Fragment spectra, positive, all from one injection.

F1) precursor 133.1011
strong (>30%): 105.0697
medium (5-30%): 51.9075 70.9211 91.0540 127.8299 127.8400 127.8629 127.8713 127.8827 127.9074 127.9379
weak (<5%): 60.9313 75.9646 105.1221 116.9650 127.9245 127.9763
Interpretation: Mass differences fit C2H4 to 105.0697, C3H6 to 91.0540. Ranked ion formulas (unconfirmed): C10H13+ (28% of fragment height). Eluted at 372 s.

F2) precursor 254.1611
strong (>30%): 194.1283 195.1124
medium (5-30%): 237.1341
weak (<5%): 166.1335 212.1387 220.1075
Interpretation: [M+H]+ of C11H19N5O2; a weak lead is Verpacamide A, NC(N)=NCCCC1NC(=O)C2CCCN2C1=O or something close to it. Eluted at 89 s.
Chance of each structure for C11H19N5O2 [M+H]+: 0.59 Verpacamide A, NC(N)=NCCCC1NC(=O)C2CCCN2C1=O | 0.41 none of these
Fragment ions: 237.1341 = C11H17N4O2+ (loss of NH3) | 195.1124 = C10H15N2O2+ (loss of CH5N3) | 194.1283 = C10H16N3O+ (loss of CH4N2O)

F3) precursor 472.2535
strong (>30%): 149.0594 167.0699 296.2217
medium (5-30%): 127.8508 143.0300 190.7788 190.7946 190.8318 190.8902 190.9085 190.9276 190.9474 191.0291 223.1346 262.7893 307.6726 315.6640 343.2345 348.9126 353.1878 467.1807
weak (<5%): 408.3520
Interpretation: Tentative composition C23H38NO9+. Eluted at 557 s.
Fragment ions: 296.2217 = C17H30NO3+ (loss of C6H8O6) | 167.0699 = C9H11O3+ | 149.0594 = C9H9O2+

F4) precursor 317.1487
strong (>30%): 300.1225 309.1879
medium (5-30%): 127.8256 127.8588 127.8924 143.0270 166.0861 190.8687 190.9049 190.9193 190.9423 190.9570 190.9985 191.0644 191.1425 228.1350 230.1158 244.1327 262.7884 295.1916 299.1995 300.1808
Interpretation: Tentative composition C17H21N2O4+. Some main peaks are unassigned, so the spectrum may be mixed. Eluted at 333 s.

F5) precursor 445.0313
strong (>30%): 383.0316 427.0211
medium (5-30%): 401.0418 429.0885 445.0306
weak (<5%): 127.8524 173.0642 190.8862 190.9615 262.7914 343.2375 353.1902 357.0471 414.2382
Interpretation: Mass differences fit H2O to 427.0211, CO2 to 401.0418. Eluted at 277 s.

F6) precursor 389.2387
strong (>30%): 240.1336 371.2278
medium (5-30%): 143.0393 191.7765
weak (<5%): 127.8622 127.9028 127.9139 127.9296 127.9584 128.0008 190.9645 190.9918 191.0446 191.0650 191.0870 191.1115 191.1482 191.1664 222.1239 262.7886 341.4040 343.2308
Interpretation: C17H33N4O6+; most likely C17H32N4O6 as [M+H]+. No structure assigned. Eluted at 104 s.
Fragment ions: 371.2278 = C17H31N4O5+ (loss of H2O) | 240.1336 = C11H18N3O3+ (loss of C6H15NO3) | 191.0650 = C6H11N2O5+ (loss of C11H22N2O) | 191.0446 = C9H7N2O3+ (loss of C8H26N2O3)

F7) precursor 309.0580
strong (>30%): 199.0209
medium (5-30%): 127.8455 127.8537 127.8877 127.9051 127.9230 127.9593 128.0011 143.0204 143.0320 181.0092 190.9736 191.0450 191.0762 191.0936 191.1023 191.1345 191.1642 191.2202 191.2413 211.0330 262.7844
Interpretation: Tentative composition C12H14NaO8+. Some main peaks are unassigned, so the spectrum may be mixed. Eluted at 85 s.

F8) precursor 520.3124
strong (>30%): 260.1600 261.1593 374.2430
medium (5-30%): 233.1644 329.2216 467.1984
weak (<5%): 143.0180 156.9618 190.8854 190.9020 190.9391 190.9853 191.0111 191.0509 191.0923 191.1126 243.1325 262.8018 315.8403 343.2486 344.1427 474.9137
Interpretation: C26H42N5O6+; most likely C26H41N5O6 as [M+H]+. No structure assigned. Eluted at 341 s.
Fragment ions: 374.2430 = C21H32N3O3+ (loss of C5H10N2O3) | 343.2486 = C20H31N4O+ (loss of C6H11NO5) | 329.2216 = C20H29N2O2+ (loss of C6H13N3O4) | 261.1593 = C15H21N2O2+ | 260.1600 = C11H22N3O4+ | 233.1644 = C14H21N2O+

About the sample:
Organism or sample type: Homo sapiens
Instrument: LTQ Orbitrap
Study design: Postprandial urine metabolomics in a randomized, single-blinded, two-arm trial of bilberry (Vaccinium myrtillus) and blueberry (Vaccinium corymbosum) supplements. Urine was collected at baseline and several times after intake to follow metabolite kinetics. The data were used to test feature-based molecular networking with nutrition-specific spectral libraries.
Time: 48 h
Treatment: blueberry (Vaccinium corymbosum) supplement
Method: positive ionization, DDA, LTQ Orbitrap
Material: urine
Data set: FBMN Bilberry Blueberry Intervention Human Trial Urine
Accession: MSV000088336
